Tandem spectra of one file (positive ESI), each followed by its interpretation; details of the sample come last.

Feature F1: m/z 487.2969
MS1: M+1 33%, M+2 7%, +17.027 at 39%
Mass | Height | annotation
57.0718 | 48 | 
263.0437 | 64 | 
263.0687 | 16 | 
319.1148 | 162 | 
374.0208 | 16 | 
375.1740 | 999 | C21H28O4P+ (C8H16 lost)
431.2205 | 178 | 
431.2467 | 79 | 
431.2701 | 16 | 
471.2303 | 16 | 
487.2911 | 32 | C29H44O4P+ (precursor)
Result: C29H44O4P+; most likely C29H43O4P as [M+H]+. No structure assigned. A better scan would help confirm this. (p = 0.72). It comes off at 0.4 min.
Structure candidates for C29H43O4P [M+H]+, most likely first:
  CC(C)(C)c1cc2c(c(C(C)(C)C)c1)OP(=O)(O)Oc1c(cc(C(C)(C)C)cc1C(C)(C)C)C2, p=0.37
  other, p=0.63

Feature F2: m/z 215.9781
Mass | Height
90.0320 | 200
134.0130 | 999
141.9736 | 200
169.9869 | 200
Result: Best ion formula, uncertain: C7H6NO3S2+. A better scan would help confirm this. Much of the strong signal is not assigned to this ion. It comes off at 0.4 min.

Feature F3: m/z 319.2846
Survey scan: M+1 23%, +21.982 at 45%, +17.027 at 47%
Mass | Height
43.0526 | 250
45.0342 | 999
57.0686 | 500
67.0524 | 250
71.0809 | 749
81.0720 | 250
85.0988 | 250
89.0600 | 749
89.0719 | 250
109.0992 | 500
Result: Best ion formula, uncertain: C18H39O4+. The call may need more than this one scan. Much of the strong signal is not assigned to this ion. It comes off at 0.4 min.

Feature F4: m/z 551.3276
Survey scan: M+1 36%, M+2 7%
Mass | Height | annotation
383.1556 | 35 | 
439.2000 | 179 | C26H32O4P+ (C8H16 lost)
495.2646 | 999 | C30H40O4P+ (C4H8 lost)
551.3318 | 122 | C34H48O4P+ (precursor)
Result: C34H48O4P+; most likely C34H47O4P as [M+H]+. No structure assigned. A better scan would help confirm this. (p = 0.70). It comes off at 0.4 min.
Structure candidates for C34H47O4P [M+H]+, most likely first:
  bis(2,4-ditert-butylphenyl) phenyl phosphate, CC(C)(C)c1ccc(OP(=O)(Oc2ccccc2)Oc2ccc(C(C)(C)C)cc2C(C)(C)C)c(C(C)(C)C)c1, p=0.17
  other, p=0.83

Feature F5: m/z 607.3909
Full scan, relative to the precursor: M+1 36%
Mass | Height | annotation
383.1446 | 11 | 
439.2059 | 37 | 
495.2677 | 779 | C30H40O4P+ (C8H16 lost)
551.3252 | 999 | C34H48O4P+ (C4H8 lost)
607.3881 | 235 | C38H56O4P+ (precursor)
Result: C38H56O4P+; most likely C38H55O4P as [M+H]+. No structure assigned. A better scan would help confirm this. (p = 0.81). It comes off at 0.5 min.
Structure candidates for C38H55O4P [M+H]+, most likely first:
  CC(C)(C)c1ccc(OP(=O)(Oc2ccc(C(C)(C)C)cc2C(C)(C)C)Oc2ccc(C(C)(C)C)cc2C(C)(C)C)cc1 (in silico), p=0.12
  other, p=0.88

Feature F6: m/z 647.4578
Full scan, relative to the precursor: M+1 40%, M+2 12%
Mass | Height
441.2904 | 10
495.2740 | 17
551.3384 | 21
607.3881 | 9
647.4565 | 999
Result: Best ion formula, uncertain: C42H64O3P+. It comes off at 0.5 min.

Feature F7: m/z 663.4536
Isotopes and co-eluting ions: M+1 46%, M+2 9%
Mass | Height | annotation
495.2646 | 249 | C30H40O4P+ (C12H24 lost)
551.3252 | 924 | C34H48O4P+ (C8H16 lost)
607.3950 | 999 | C38H56O4P+ (C4H8 lost)
663.4549 | 710 | C42H64O4P+ (precursor)
Result: [M+H]+ of C42H63O4P, probably Tris(2,4-di-tert-butylphenyl)phosphate, CC(C)(C)c1ccc(OP(=O)(Oc2ccc(C(C)(C)C)cc2C(C)(C)C)Oc2ccc(C(C)(C)C)cc2C(C)(C)C)c(C(C)(C)C)c1. Class: Organic phosphoric acids and derivatives. (p = 0.78). It comes off at 0.5 min.
Structure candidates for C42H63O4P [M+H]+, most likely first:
  Tris(2,4-di-tert-butylphenyl)phosphate, CC(C)(C)c1ccc(OP(=O)(Oc2ccc(C(C)(C)C)cc2C(C)(C)C)Oc2ccc(C(C)(C)C)cc2C(C)(C)C)c(C(C)(C)C)c1, p=0.78
  other, p=0.22

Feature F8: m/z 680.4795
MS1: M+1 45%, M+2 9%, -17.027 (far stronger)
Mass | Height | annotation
495.2646 | 47 | C30H40O4P+ (C12H27N lost)
551.3384 | 204 | 
607.3846 | 659 | 
663.4549 | 999 | C42H64O4P+ (NH3 lost)
Result: Tentatively Tris(2,4-di-tert-butylphenyl)phosphate, CC(C)(C)c1ccc(OP(=O)(Oc2ccc(C(C)(C)C)cc2C(C)(C)C)Oc2ccc(C(C)(C)C)cc2C(C)(C)C)c(C(C)(C)C)c1 (C42H63O4P, [M+NH4]+). This ion alone may not settle the call. (p = 0.69). It comes off at 0.5 min.

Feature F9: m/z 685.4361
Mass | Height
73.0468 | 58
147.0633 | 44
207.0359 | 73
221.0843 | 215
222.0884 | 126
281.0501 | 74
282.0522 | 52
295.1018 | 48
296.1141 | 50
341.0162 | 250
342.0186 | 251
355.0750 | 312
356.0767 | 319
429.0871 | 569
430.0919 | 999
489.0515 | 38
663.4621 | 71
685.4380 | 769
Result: Reads as siloxane background ion. (p = 0.95) The spectrum may be mixed. It comes off at 0.5 min.

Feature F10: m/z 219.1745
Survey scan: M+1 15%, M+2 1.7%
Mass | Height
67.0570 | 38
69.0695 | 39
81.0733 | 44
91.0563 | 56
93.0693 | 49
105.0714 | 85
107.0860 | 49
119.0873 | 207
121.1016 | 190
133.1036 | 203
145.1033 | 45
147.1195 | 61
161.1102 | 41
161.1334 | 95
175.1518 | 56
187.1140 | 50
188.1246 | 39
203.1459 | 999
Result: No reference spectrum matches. Formula: undetermined. Fragments with one fitting formula: 161.1334 C12H17+, 121.1016 C9H13+. It comes off at 0.5 min.

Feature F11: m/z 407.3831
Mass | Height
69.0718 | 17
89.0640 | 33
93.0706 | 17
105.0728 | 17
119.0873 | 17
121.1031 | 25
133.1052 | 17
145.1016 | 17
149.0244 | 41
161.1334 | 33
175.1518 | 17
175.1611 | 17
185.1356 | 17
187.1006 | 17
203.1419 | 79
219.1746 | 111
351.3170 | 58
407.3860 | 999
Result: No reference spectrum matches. Formula: undetermined. Fragments with one fitting formula: 161.1334 C12H17+, 145.1016 C11H13+, 93.0706 C7H9+. It comes off at 0.5 min.

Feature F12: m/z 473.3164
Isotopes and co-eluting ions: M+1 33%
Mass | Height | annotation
249.0677 | 14 | 
305.1336 | 85 | 
361.1914 | 999 | C21H30O3P+ (C8H16 lost)
417.2586 | 226 | C25H38O3P+ (C4H8 lost)
473.3191 | 30 | C29H46O3P+ (precursor)
Result: Best ion formula, uncertain: C29H46O3P+. Class: Benzene and substituted derivatives. (p = 0.72). It comes off at 0.5 min.
Structure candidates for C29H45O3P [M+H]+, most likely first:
  CC(C)(C)c1ccc(OP(C)(=O)Oc2ccc(C(C)(C)C)cc2C(C)(C)C)c(C(C)(C)C)c1, p=0.30
  bis(2,4-ditert-butylphenyl) methyl phosphite, COP(Oc1ccc(C(C)(C)C)cc1C(C)(C)C)Oc1ccc(C(C)(C)C)cc1C(C)(C)C, p=0.11
  Cc1cc(C(C)(C)C)c(OP(O)Oc2ccc(C(C)(C)C)cc2C(C)(C)C)c(C(C)(C)C)c1, p=0.04
  Cc1cc(C(C)(C)C)cc(C(C)(C)C)c1OP(O)Oc1ccc(C(C)(C)C)cc1C(C)(C)C, p=0.03
  other, p=0.52

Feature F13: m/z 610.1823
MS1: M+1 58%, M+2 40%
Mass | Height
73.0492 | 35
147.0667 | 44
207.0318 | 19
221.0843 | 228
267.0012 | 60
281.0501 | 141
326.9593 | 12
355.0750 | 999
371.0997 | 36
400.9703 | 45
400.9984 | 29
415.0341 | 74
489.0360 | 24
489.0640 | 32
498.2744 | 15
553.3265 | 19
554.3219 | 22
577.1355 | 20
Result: Reads as siloxane background ion. (p = 0.95). It comes off at 0.5 min.

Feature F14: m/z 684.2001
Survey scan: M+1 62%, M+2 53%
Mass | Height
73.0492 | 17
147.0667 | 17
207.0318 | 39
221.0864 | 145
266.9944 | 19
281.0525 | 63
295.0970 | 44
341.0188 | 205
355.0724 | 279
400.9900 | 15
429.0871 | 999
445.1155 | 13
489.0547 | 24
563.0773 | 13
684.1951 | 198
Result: Reads as siloxane background ion. (p = 0.95). It comes off at 0.5 min.

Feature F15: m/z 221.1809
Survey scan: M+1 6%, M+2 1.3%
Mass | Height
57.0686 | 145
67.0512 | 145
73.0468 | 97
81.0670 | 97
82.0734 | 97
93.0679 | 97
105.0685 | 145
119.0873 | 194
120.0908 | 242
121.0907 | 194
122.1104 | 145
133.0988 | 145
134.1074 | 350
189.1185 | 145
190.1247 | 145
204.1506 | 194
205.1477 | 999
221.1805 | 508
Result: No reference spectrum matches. Formula: undetermined. It comes off at 0.5 min.

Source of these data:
Organism or sample type: Homo sapiens
MS platform: ABI Sciex 6600 TripleTOF
Material: Cultured cells
Strain: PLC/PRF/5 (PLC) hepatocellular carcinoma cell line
Genotype: circLARP2 knockout
Run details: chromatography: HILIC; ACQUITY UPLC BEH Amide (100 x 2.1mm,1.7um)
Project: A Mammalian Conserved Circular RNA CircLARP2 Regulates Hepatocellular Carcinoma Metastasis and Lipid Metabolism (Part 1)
